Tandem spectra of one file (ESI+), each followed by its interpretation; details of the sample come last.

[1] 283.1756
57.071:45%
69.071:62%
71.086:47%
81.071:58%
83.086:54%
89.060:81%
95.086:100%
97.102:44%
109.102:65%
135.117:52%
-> Likely formula C12H26O7 ([M+H]+, ion C12H27O7+). Estimated probability 0.76. RT 18.2 min.
Candidates for C12H26O7 [M+H]+, with the chance of each: Hexaethylene glycol, OCCOCCOCCOCCOCCOCCO, p=0.29 | something else, p=0.71
Peak assignments: 135.117 C10H15+ | 109.102 C8H13+ | 97.102 C7H13+ | 95.086 C7H11+ | 89.060 C4H9O2+ | 83.086 C6H11+ | 81.071 C6H9+ | 71.086 C5H11+ | 69.071 C5H9+ | 57.071 C4H9+

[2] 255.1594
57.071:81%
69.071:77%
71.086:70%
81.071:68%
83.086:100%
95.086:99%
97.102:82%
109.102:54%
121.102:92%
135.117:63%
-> Likely formula C14H22O4 ([M+H]+, ion C14H23O4+). Estimated probability 0.77. RT 18.2 min.
Peak assignments: 135.117 C10H15+ | 121.102 C9H13+ | 109.102 C8H13+ | 97.102 C7H13+ | 95.086 C7H11+ | 83.086 C6H11+ | 81.071 C6H9+ | 71.086 C5H11+ | 69.071 C5H9+ | 57.071 C4H9+

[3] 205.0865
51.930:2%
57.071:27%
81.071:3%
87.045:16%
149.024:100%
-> Tentatively Monobutyl phthalate, CCCCOC(=O)c1ccccc1C(=O)O (C12H14O4, [M+H-H2O]+). Estimated probability 0.66. RT 18.3 min.
Candidates for C12H14O4 [M+H-H2O]+, with the chance of each: Monobutyl phthalate, CCCCOC(=O)c1ccccc1C(=O)O, p=0.66 | something else, p=0.34
Peak assignments: 149.024 C8H5O3+ (loss of C4H8) | 87.045 C4H7O2+ | 57.071 C4H9+

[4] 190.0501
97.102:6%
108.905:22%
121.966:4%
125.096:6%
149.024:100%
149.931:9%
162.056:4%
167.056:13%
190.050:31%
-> Ion formula probably C10H8NO3+. Another ion of the same compound would help confirm this. Estimated probability 0.67. RT 18.3 min.
Peak assignments: 190.050 C10H8NO3+ (precursor) | 162.056 C9H8NO2+ (loss of CO) | 149.024 C8H5O3+ (loss of C2H3N)

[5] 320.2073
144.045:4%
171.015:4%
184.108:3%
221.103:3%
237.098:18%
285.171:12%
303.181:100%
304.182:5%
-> Mass differences fit NH3 to 303.181, H2O + NH3 to 285.171. Candidate ion formulas, none certain: C15H30NO6+ 0.90. Under C15H30NO6+: fragment formulas: 303.181 C15H27O6+, 285.171 C15H25O5+. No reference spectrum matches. RT 18.3 min.

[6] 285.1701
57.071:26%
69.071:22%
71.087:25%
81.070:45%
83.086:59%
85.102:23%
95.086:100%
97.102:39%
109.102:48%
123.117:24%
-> Mass differences fit C6H10O5 to 123.117. Candidate ion formulas, none certain: C15H25O5+ 0.78. Top candidate: [M+H]+ of C15H24O5. Under C15H25O5+: fragment formulas: 123.117 C9H15+, 109.102 C8H13+, 97.102 C7H13+, 95.086 C7H11+, 85.102 C6H13+, 83.086 C6H11+, 81.070 C6H9+, 71.087 C5H11+, 69.071 C5H9+, 57.071 C4H9+. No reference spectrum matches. RT 18.3 min.

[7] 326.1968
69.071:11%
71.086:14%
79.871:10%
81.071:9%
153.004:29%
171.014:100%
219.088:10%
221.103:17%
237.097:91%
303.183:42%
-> Low-mass fragments fit 81.071 C6H9+, 71.086 C5H11+. No confident formula. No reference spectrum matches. RT 18.3 min.

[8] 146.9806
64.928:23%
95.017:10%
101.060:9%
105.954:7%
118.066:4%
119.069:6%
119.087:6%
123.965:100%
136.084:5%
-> Likely inorganic or metal-containing ion. Estimated probability 0.80. RT 18.3 min.

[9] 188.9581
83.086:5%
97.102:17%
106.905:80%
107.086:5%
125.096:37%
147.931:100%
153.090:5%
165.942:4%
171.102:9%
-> Likely inorganic or metal-containing ion. Estimated probability 0.80. RT 18.4 min.

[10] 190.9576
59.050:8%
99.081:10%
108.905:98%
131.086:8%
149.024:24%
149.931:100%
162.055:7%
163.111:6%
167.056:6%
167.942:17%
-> No confident formula. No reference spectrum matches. RT 18.4 min.

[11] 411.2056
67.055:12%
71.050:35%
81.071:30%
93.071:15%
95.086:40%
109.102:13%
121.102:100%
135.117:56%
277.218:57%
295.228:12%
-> Low-mass fragments fit 135.117 C10H15+, 121.102 C9H13+, 109.102 C8H13+, 95.086 C7H11+, 93.071 C7H9+, 81.071 C6H9+, 71.050 C4H7O+, 67.055 C5H7+. No confident formula. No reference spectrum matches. RT 18.5 min.

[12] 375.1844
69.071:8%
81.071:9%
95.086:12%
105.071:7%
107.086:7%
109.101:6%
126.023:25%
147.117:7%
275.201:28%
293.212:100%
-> Low-mass fragments fit 147.117 C11H15+, 109.101 C8H13+, 107.086 C8H11+, 105.071 C8H9+, 95.086 C7H11+, 81.071 C6H9+, 69.071 C5H9+. No confident formula. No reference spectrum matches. RT 18.5 min.

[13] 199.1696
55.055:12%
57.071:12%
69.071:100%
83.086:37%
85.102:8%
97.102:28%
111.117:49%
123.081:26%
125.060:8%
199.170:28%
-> Likely formula C12H22O2 ([M+H]+, ion C12H23O2+). Estimated probability 0.72. RT 18.5 min.
Peak assignments: 199.170 C12H23O2+ (precursor) | 111.117 C8H15+ (loss of C4H8O2) | 97.102 C7H13+ | 85.102 C6H13+ | 83.086 C6H11+ | 69.071 C5H9+ | 57.071 C4H9+ | 55.055 C4H7+

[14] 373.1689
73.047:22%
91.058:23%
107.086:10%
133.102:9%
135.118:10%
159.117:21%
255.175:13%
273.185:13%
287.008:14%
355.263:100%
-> Low-mass fragments fit 159.117 C12H15+, 135.118 C10H15+, 133.102 C10H13+, 107.086 C8H11+. No confident formula. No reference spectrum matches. RT 18.5 min.

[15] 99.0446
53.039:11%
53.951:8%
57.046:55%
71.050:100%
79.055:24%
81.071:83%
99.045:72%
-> Ion formula probably C5H7O2+. A better scan would help confirm this. RT 18.6 min.

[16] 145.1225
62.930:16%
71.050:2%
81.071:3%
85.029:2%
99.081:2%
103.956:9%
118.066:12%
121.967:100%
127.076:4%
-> Likely formula C8H16O2 ([M+H]+, ion C8H17O2+). Some main peaks are unassigned, so the spectrum may be mixed. RT 18.6 min.

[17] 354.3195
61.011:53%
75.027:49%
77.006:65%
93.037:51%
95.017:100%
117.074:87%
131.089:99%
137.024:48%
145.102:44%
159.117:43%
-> Low-mass fragments fit 145.102 C11H13+. No confident formula. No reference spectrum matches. RT 18.6 min.

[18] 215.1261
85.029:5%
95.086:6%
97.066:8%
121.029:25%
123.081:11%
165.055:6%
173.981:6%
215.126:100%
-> No confident formula. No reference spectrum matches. RT 18.6 min.

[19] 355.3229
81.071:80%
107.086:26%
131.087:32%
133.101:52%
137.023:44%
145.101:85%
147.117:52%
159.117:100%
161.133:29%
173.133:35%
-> Low-mass fragments fit 147.117 C11H15+, 145.101 C11H13+, 133.101 C10H13+, 131.087 C10H11+, 107.086 C8H11+, 81.071 C6H9+. Candidate ion formulas, none certain: C22H43O3+ 0.43. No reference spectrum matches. RT 18.6 min.

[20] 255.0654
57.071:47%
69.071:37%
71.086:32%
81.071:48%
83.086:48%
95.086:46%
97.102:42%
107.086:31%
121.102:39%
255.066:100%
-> Low-mass fragments fit 97.102 C7H13+, 83.086 C6H11+, 81.071 C6H9+, 71.086 C5H11+, 69.071 C5H9+, 57.071 C4H9+. No confident formula. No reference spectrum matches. RT 18.7 min.

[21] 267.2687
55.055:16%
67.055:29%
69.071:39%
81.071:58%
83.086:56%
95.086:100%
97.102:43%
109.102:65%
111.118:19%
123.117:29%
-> Tentatively the lipid FOH 18:2 (C18H34O, [M+H]+). Estimated probability 0.53. RT 18.7 min.
Peak assignments: 123.117 C9H15+ | 111.118 C8H15+ | 109.102 C8H13+ | 97.102 C7H13+ | 95.086 C7H11+ | 83.086 C6H11+ | 81.071 C6H9+ | 69.071 C5H9+ | 67.055 C5H7+ | 55.055 C4H7+

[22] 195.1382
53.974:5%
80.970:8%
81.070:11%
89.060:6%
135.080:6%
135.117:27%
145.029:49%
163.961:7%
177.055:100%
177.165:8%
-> Likely formula C12H18O2 ([M+H]+, ion C12H19O2+). Some main peaks are unassigned, so the spectrum may be mixed. RT 18.8 min.

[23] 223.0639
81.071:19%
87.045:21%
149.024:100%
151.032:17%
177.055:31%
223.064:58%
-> Probably not a sample metabolite as such: calcium adduct ion, CaC10H15O3+. A better scan would help confirm this. Estimated probability 0.78. RT 18.8 min.

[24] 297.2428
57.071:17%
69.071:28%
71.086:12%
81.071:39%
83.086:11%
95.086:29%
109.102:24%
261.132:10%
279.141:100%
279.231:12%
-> The ion is C18H33O3+. Estimated probability 0.99. RT 18.8 min.
Peak assignments: 109.102 C8H13+ | 95.086 C7H11+ | 83.086 C6H11+ | 81.071 C6H9+ | 71.086 C5H11+ | 69.071 C5H9+ | 57.071 C4H9+

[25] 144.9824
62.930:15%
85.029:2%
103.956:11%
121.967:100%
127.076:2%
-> Likely inorganic or metal-containing ion. A better scan would help confirm this. Estimated probability 0.77. RT 18.8 min.

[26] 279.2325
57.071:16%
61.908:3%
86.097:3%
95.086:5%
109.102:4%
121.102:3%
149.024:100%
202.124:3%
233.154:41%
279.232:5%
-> The ion is C18H31O2+. A better scan would help confirm this. Some main peaks are unassigned, so the spectrum may be mixed. RT 18.9 min.

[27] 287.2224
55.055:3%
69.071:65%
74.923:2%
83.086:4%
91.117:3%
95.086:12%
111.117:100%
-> Tentatively 2,2,4-Trimethyl-1,3-pentadienol diisobutyrate, CC(C)C(=O)OCC(C)(C)C(OC(=O)C(C)C)C(C)C (C16H30O4, [M+H]+). Estimated probability 0.57. RT 18.9 min.
Candidates for C16H30O4 [M+H]+, with the chance of each: 2,2,4-Trimethyl-1,3-pentadienol diisobutyrate, CC(C)C(=O)OCC(C)(C)C(OC(=O)C(C)C)C(C)C, p=0.57 | something else, p=0.43
Peak assignments: 111.117 C8H15+ | 95.086 C7H11+ | 69.071 C5H9+

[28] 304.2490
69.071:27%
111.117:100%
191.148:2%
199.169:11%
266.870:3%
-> Likely 2,2,4-Trimethyl-1,3-pentadienol diisobutyrate, CC(C)C(=O)OCC(C)(C)C(OC(=O)C(C)C)C(C)C (C16H30O4, [M+NH4]+). Estimated probability 0.90. RT 18.9 min.
Candidates for C16H30O4 [M+NH4]+, with the chance of each: 2,2,4-Trimethyl-1,3-pentadienol diisobutyrate, CC(C)C(=O)OCC(C)(C)C(OC(=O)C(C)C)C(C)C, p=0.90 | something else, p=0.10
Peak assignments: 199.169 C12H23O2+ | 111.117 C8H15+ | 69.071 C5H9+

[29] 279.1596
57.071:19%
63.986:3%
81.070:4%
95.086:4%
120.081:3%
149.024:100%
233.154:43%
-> [M+H]+ of C16H22O4; a weak lead is Dibutyl phthalate, CCCCOC(=O)c1ccccc1C(=O)OCCCC or something close to it. Estimated probability 0.61. RT 18.9 min.
Candidates for C16H22O4 [M+H]+, with the chance of each: Dibutyl phthalate, CCCCOC(=O)c1ccccc1C(=O)OCCCC, p=0.61 | Diisobutyl phthalate, CC(C)COC(=O)c1ccccc1C(=O)OCC(C)C, p=0.06 | something else, p=0.33
Peak assignments: 233.154 C15H21O2+ (loss of CH2O2) | 149.024 C8H5O3+ | 81.070 C6H9+ | 57.071 C4H9+

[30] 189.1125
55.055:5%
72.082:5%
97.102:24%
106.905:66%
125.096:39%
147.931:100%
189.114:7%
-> Likely formula C9H16O4 ([M+H]+, ion C9H17O4+). Some main peaks are unassigned, so the spectrum may be mixed. RT 18.9 min.

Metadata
Source: Mus musculus
Mass spectrometer: Q-Exactive
Preparation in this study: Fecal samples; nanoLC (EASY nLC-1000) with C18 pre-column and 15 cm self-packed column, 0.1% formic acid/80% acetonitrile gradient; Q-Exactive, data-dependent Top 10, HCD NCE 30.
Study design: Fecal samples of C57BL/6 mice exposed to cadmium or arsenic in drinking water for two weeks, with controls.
This injection: strain: C57BL/6; method: nanoLC Q-Exactive positive DDA; medium: drinking water; time: 2 weeks exposure; material: feces
Dataset: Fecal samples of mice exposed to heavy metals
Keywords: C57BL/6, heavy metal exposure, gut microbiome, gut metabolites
